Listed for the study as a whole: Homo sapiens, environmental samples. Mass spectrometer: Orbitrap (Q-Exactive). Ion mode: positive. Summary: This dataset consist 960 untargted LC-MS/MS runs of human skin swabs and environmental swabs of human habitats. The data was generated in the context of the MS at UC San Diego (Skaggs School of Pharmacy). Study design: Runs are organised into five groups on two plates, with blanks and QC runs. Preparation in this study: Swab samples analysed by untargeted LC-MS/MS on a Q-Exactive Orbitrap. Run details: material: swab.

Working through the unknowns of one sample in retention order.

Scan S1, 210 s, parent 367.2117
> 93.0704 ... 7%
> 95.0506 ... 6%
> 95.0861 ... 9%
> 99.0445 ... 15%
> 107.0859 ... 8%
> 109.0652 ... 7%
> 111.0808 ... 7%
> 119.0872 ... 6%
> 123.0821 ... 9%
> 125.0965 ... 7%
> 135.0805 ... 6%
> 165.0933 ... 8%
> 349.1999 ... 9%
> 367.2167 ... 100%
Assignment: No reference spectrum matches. No formula scored well. Low-mass fragments fit 111.0808 C7H11O+, 109.0652 C7H9O+, 107.0859 C8H11+, 99.0445 C5H7O2+, 95.0861 C7H11+, 93.0704 C7H9+.

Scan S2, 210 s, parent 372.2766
> 76.0400 ... 100% = C2H6NO2+
> 81.0705 ... 81% = C6H9+
> 83.0497 ... 46% = C5H7O+
> 93.0714 ... 46%
> 95.0860 ... 87% = C7H11+
> 99.0446 ... 45% = C5H7O2+
> 107.0859 ... 59% = C8H11+
> 109.1014 ... 74% = C8H13+
> 121.1029 ... 52%
> 125.0962 ... 77%
> 261.2214 ... 52% = C18H29O+
> 279.2315 ... 88% = C18H31O2+ loss of C2H7NO3
> 293.2102 ... 46%
> 311.2217 ... 62% = C18H31O4+ loss of C2H7NO
Assignment: Best ion formula, uncertain: C20H38NO5+. Estimated probability 0.72.

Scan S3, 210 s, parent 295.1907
> 93.0703 ... 19% = C7H9+
> 95.0860 ... 25% = C7H11+
> 107.0859 ... 18% = C8H11+
> 121.0400 ... 17%
> 121.1014 ... 21% = C9H13+
> 123.0806 ... 17%
> 125.0599 ... 28% = C7H9O2+
> 127.1119 ... 25% = C8H15O+
> 163.1117 ... 17% = C11H15O+
> 191.1065 ... 18% = C12H15O2+
> 209.1171 ... 100% = C12H17O3+ loss of C5H10O
> 210.1240 ... 17%
> 277.1580 ... 21%
> 295.1944 ... 17% = precursor
Assignment: Likely formula C17H26O4 ([M+H]+, ion C17H27O4+). Estimated probability 0.89.

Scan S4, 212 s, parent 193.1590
> 81.0705 ... 6% = C6H9+
> 93.0704 ... 17% = C7H9+
> 95.0860 ... 7% = C7H11+ loss of C6H10O
> 105.0703 ... 12% = C8H9+ loss of C5H12O
> 107.0859 ... 23% = C8H11+ loss of C5H10O
> 119.0857 ... 18% = C9H11+ loss of C4H10O
> 133.0649 ... 7%
> 133.1013 ... 34% = C10H13+ loss of C3H8O
> 135.1169 ... 100% = C10H15+ loss of C3H6O
> 136.1202 ... 12%
> 161.0597 ... 11%
> 175.1481 ... 41% = C13H19+ loss of H2O
> 176.1515 ... 7%
> 193.1587 ... 21% = precursor
Assignment: Likely formula C13H20O ([M+H]+, ion C13H21O+). Estimated probability 0.80.
Chance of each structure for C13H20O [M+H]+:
0.10 Ionone, CC(=O)C=CC1C(C)=CCCC1(C)C
0.05 1-(3-methyl-6-prop-1-en-2-ylcyclohex-2-en-1-yl)propan-2-one, C=C(C)C1CCC(C)=CC1CC(C)=O
0.04 pseudoionone, CC(=O)C=CC=C(C)CCC=C(C)C
0.81 other

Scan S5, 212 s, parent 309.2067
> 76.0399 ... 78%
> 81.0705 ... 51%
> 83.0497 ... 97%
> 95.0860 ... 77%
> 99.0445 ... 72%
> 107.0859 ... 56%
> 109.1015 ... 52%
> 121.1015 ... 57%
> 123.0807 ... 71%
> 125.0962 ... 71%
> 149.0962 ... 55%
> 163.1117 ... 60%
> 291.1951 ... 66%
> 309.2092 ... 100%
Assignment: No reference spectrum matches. No formula scored well. Low-mass fragments fit 149.0962 C10H13O+, 121.1015 C9H13+, 109.1015 C8H13+, 107.0859 C8H11+, 99.0445 C5H7O2+, 95.0860 C7H11+, 83.0497 C5H7O+, 81.0705 C6H9+, 76.0399 C2H6NO2+.

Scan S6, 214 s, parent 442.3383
> 81.0705 ... 4% = C6H9+
> 99.0445 ... 6% = C5H7O2+
> 99.0809 ... 7% = C6H11O+
> 115.0758 ... 10% = C6H11O2+
> 117.0913 ... 100% = C6H13O2+
> 118.0946 ... 8%
> 125.0978 ... 5%
> 175.1329 ... 47% = C9H19O3+
> 176.1363 ... 5%
> 233.1747 ... 16% = C12H25O4+
> 425.3105 ... 13% = C21H45O8+ loss of NH3
> 426.3161 ... 4%
Assignment: Likely PPG (7), CC(O)COC(C)COC(C)COC(C)COC(C)COC(C)COC(C)CO or a close isomer (C21H44O8, [M+NH4]+). Estimated probability 0.81.
Chance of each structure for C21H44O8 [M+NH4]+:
0.44 PPG (7), CC(O)COC(C)COC(C)COC(C)COC(C)COC(C)COC(C)CO
0.10 OCCCOCCCOCCCOCCCOCCCOCCCOCCCO
0.07 CC(O)COCC(C)OCC(C)OCC(C)OCC(C)OCC(C)OCC(C)O
0.39 other

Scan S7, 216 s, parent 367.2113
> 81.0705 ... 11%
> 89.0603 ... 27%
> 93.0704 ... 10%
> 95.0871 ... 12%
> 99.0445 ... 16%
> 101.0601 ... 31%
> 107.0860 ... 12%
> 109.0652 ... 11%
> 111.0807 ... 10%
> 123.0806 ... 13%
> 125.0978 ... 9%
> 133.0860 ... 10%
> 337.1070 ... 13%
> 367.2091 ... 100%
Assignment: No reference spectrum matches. Formula candidates: C20H31O6+ (77% of fragment height). Under C20H31O6+: main product ions: 133.0860 C6H13O3+, 111.0807 C7H11O+, 109.0652 C7H9O+, 107.0860 C8H11+, 101.0601 C5H9O2+, 99.0445 C5H7O2+, 93.0704 C7H9+, 89.0603 C4H9O2+, 81.0705 C6H9+.

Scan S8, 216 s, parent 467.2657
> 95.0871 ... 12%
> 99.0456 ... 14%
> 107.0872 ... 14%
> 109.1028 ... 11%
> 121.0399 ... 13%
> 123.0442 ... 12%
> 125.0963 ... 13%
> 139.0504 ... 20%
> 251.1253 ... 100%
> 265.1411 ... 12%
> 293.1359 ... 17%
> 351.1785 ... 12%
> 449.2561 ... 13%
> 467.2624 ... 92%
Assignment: Best ion formula, uncertain: C25H39O8+. This scan alone may not settle the call. Some main peaks are unassigned, so the spectrum may be mixed.

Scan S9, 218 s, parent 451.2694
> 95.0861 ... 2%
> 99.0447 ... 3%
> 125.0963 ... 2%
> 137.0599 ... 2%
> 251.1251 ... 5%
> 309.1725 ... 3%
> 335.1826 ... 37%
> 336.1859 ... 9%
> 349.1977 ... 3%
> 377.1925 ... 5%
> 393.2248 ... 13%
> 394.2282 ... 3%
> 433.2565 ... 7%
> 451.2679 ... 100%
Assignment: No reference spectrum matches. No formula scored well. Low-mass fragments fit 99.0447 C5H7O2+, 95.0861 C7H11+.

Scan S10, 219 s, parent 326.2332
> 76.0407 ... 71%
> 81.0713 ... 68%
> 85.0654 ... 59% = C5H9O+
> 89.0602 ... 51%
> 93.0703 ... 44% = C7H9+
> 95.0860 ... 79% = C7H11+
> 99.0445 ... 44% = C5H7O2+
> 109.1015 ... 62% = C8H13+
> 121.1028 ... 47%
> 133.1029 ... 46%
> 163.1139 ... 80%
> 249.1851 ... 62% = C16H25O2+ loss of C2H7NO2
> 251.2002 ... 100% = C16H27O2+ loss of C2H5NO2
> 291.2004 ... 51%
Assignment: The ion is C18H32NO4+. This scan alone may not settle the call. Estimated probability 0.95.

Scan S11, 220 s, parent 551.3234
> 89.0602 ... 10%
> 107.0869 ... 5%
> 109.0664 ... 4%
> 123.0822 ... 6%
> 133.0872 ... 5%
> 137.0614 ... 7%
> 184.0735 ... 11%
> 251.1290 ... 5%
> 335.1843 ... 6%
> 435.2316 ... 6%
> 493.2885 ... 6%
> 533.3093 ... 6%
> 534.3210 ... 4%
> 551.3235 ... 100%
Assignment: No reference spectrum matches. No formula scored well. Low-mass fragments fit 89.0602 C4H9O2+. Possible markers: 89.0602 (polyethylene glycol unit).

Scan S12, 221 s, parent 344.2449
> 81.0705 ... 34% = C6H9+
> 95.0860 ... 35% = C7H11+
> 99.0445 ... 53% = C5H7O2+
> 112.0760 ... 32%
> 127.1134 ... 27%
> 137.0597 ... 35% = C8H9O2+
> 155.1066 ... 26% = C9H15O2+
> 163.1116 ... 27% = C11H15O+
> 200.1645 ... 81% = C11H22NO2+
> 205.1223 ... 58%
> 223.1328 ... 100%
> 291.1950 ... 61% = C18H27O3+ loss of 2 H2O + NH3
> 309.2060 ... 72% = C18H29O4+ loss of H2O + NH3
> 313.1065 ... 30%
Assignment: Best ion formula, uncertain: C18H34NO5+. This scan alone may not settle the call. Estimated probability 0.81.

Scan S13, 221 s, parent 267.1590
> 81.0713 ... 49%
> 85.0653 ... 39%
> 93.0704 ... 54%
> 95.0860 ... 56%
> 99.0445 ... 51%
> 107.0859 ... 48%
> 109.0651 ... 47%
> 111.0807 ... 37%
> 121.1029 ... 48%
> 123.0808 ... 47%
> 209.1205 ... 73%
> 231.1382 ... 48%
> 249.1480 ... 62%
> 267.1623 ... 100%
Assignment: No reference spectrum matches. No formula scored well. Losses from the precursor: H2O to 249.1480, 2 H2O to 231.1382. Low-mass fragments fit 111.0807 C7H11O+, 109.0651 C7H9O+, 107.0859 C8H11+, 99.0445 C5H7O2+, 95.0860 C7H11+, 93.0704 C7H9+, 85.0653 C5H9O+.

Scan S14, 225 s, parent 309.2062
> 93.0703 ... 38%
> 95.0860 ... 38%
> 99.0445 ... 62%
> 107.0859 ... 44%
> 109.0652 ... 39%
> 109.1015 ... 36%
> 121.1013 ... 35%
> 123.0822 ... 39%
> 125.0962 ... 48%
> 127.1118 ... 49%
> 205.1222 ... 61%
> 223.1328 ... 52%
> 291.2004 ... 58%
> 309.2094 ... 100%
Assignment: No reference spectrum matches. No formula scored well. Low-mass fragments fit 127.1118 C8H15O+, 121.1013 C9H13+, 109.1015 C8H13+, 109.0652 C7H9O+, 107.0859 C8H11+, 99.0445 C5H7O2+, 95.0860 C7H11+, 93.0703 C7H9+.

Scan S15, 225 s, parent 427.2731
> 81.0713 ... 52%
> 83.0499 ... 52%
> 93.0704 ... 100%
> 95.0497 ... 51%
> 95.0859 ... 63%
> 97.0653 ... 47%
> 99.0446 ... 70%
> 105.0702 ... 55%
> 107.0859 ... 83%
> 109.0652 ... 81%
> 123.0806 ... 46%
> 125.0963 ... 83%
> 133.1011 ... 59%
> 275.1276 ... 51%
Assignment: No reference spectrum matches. No formula scored well. Low-mass fragments fit 133.1011 C10H13+, 109.0652 C7H9O+, 107.0859 C8H11+, 105.0702 C8H9+, 99.0446 C5H7O2+, 97.0653 C6H9O+, 95.0859 C7H11+, 95.0497 C6H7O+, 93.0704 C7H9+, 83.0499 C5H7O+.

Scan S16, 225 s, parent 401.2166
> 83.0861 ... 100% = C6H11+
> 97.1016 ... 62% = C7H13+
> 107.0859 ... 18% = C8H11+
> 111.0807 ... 47% = C7H11O+
> 125.0962 ... 78%
> 129.0911 ... 10% = C7H13O2+
> 157.0858 ... 23% = C8H13O3+
> 171.1015 ... 11% = C9H15O3+
> 175.0964 ... 58% = C8H15O4+
> 189.1120 ... 55% = C9H17O4+
> 213.1119 ... 28% = C11H17O4+
> 227.1276 ... 33% = C12H19O4+
> 383.2055 ... 12%
> 401.2167 ... 64% = precursor
Assignment: Best ion formula, uncertain: C20H33O8+. Estimated probability 0.70.

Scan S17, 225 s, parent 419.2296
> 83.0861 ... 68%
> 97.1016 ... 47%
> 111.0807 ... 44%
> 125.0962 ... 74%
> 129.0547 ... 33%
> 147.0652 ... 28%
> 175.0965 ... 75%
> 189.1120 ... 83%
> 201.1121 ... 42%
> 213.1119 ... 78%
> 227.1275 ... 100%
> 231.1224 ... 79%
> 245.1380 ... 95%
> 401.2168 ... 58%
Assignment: Probably not a sample metabolite as such: magnesium adduct ion, MgC17H36N4O4Cl+. Estimated probability 0.58.

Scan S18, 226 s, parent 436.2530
> 83.0849 ... 34% = C6H11+
> 97.1004 ... 23% = C7H13+
> 111.0807 ... 24% = C7H11O+
> 125.0962 ... 43%
> 157.0858 ... 21% = C8H13O3+
> 175.0965 ... 51% = C8H15O4+
> 189.1121 ... 57% = C9H17O4+
> 201.1119 ... 26% = C10H17O4+
> 213.1120 ... 70% = C11H17O4+
> 227.1276 ... 87% = C12H19O4+
> 231.1225 ... 98% = C11H19O5+
> 245.1381 ... 100% = C12H21O5+
> 383.2057 ... 25% = C20H31O7+ loss of 2 H2O + NH3
> 401.2169 ... 70% = C20H33O8+ loss of H2O + NH3
Assignment: Best ion formula, uncertain: C20H38NO9+.

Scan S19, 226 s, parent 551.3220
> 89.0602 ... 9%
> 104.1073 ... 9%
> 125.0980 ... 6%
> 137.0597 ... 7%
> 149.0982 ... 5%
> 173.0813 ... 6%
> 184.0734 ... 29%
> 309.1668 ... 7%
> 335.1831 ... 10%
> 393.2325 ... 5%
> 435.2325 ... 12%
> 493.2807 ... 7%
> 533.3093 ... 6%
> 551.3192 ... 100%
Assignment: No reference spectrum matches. No formula scored well. Low-mass fragments fit 104.1073 C5H14NO+, 89.0602 C4H9O2+. Possible markers: 104.1073 (choline), 89.0602 (polyethylene glycol unit).

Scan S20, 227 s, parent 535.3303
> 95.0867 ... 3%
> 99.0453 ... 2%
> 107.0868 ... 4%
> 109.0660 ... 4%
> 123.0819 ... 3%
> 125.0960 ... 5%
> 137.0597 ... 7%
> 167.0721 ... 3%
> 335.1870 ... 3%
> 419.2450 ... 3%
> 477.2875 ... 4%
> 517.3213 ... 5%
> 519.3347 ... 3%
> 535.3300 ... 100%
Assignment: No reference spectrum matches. No formula scored well. Losses from the precursor: H2O to 517.3213.

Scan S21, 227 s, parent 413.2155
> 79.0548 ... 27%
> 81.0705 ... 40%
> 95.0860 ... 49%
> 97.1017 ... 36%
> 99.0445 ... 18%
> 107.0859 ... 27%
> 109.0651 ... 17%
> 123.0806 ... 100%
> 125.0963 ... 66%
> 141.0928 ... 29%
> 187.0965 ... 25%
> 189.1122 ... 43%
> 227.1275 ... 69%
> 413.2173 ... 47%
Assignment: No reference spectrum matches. Formula candidates: C21H33O8+ (92% of fragment height); C19H34NaO8+ (92% of fragment height). Low-mass fragments fit 109.0651 C7H9O+, 107.0859 C8H11+, 99.0445 C5H7O2+, 97.1017 C7H13+, 95.0860 C7H11+, 81.0705 C6H9+, 79.0548 C6H7+.

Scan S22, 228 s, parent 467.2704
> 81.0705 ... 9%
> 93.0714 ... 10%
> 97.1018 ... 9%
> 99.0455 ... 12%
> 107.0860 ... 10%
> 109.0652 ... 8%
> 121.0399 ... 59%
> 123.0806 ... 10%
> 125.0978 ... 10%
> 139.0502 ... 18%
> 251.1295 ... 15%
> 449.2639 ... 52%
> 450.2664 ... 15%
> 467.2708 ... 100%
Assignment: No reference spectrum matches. No formula scored well. Low-mass fragments fit 139.0502 C6H7N2O2+, 109.0652 C7H9O+, 107.0860 C8H11+, 97.1018 C7H13+, 81.0705 C6H9+.

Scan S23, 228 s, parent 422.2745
> 83.0861 ... 16% = C6H11+
> 97.1016 ... 54% = C7H13+
> 107.0859 ... 21% = C8H11+
> 125.0962 ... 90%
> 143.1067 ... 14% = C8H15O2+
> 189.1121 ... 87% = C9H17O4+
> 217.1434 ... 100% = C11H21O4+
> 218.1467 ... 16%
> 227.1276 ... 35% = C12H19O4+
> 245.1382 ... 98% = C12H21O5+
> 246.1419 ... 14%
> 369.2272 ... 22% = C20H33O6+ loss of 2 H2O + NH3
> 387.2375 ... 76% = C20H35O7+ loss of H2O + NH3
> 388.2410 ... 21%
Assignment: Best ion formula, uncertain: C20H40NO8+.

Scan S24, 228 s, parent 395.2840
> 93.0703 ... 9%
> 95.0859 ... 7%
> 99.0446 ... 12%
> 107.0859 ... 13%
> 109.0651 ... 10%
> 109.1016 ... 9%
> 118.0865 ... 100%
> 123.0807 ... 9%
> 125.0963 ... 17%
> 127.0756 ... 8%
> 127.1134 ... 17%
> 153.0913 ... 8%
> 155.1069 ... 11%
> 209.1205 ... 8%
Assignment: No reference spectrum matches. No formula scored well. Low-mass fragments fit 155.1069 C9H15O2+, 127.0756 C7H11O2+, 118.0865 C5H12NO2+, 109.1016 C8H13+, 109.0651 C7H9O+, 107.0859 C8H11+, 99.0446 C5H7O2+, 95.0859 C7H11+, 93.0703 C7H9+.

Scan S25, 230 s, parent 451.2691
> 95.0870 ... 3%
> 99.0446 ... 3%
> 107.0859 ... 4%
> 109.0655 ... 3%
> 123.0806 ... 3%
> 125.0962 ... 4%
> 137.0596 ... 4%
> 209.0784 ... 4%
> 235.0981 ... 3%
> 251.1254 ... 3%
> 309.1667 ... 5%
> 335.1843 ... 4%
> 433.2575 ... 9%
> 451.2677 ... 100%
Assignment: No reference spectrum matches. No formula scored well. Low-mass fragments fit 109.0655 C7H9O+, 107.0859 C8H11+, 99.0446 C5H7O2+.

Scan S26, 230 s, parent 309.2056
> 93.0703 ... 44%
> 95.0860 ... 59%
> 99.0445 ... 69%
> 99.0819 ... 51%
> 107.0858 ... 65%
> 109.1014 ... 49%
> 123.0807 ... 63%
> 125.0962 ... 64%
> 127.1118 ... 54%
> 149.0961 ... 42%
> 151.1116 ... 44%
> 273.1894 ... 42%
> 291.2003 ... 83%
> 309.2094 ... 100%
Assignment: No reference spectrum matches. No formula scored well. Low-mass fragments fit 127.1118 C8H15O+, 109.1014 C8H13+, 107.0858 C8H11+, 99.0445 C5H7O2+, 95.0860 C7H11+, 93.0703 C7H9+.

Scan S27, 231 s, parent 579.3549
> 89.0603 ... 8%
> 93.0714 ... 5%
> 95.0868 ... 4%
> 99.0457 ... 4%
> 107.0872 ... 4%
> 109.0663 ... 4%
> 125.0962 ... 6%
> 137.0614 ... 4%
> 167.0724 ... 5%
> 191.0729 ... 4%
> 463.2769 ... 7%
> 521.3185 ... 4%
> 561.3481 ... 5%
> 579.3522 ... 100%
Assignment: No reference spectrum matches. No formula scored well. Low-mass fragments fit 89.0603 C4H9O2+. Possible markers: 89.0603 (polyethylene glycol unit).

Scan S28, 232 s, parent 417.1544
> 81.0705 ... 8% = C6H9+
> 99.0445 ... 11% = C5H7O2+
> 125.0978 ... 13%
> 167.0702 ... 100% = C9H11O3+
> 168.0734 ... 10%
> 173.0598 ... 17% = C11H9O2+
> 181.0495 ... 47% = C9H9O4+
> 191.0703 ... 19% = C11H11O3+
> 205.0860 ... 7% = C12H13O3+
> 213.1153 ... 11%
> 227.1273 ... 11% = C12H19O4+
> 233.0843 ... 9%
> 387.1431 ... 12% = C21H23O7+ loss of CH2O
> 401.2185 ... 13%
Assignment: Likely formula C22H24O8 ([M+H]+, ion C22H25O8+). Estimated probability 0.78.
Chance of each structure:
0.07 COc1cc(C2OCC3C(c4cc(OC)c5c(c4)OCO5)OCC23)cc(OC)c1O as [M+H]+
0.04 COc1cc(C2OCC3C(c4cc(OC)c(O)c(OC)c4)OCC23)cc(C=O)c1O as [M+H]+
0.04 Ciwujiatone, COc1cc(C(=O)C2COC(c3cc(OC)c(O)c(OC)c3)C2CO)cc(OC)c1O as [M+H-H2O]+
0.04 1-Acetoxypinoresinol, COc1cc(C2OCC3(OC(C)=O)C(c4ccc(O)c(OC)c4)OCC23)ccc1O as [M+H]+
0.81 other

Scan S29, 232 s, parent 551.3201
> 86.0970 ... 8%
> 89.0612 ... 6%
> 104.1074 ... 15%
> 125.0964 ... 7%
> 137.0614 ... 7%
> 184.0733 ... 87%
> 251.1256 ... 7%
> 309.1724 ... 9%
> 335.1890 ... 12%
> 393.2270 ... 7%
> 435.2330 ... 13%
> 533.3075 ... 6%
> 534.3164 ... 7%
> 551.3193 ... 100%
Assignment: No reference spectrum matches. No formula scored well. Low-mass fragments fit 104.1074 C5H14NO+, 86.0970 C5H12N+. Possible markers: 104.1074 (choline).
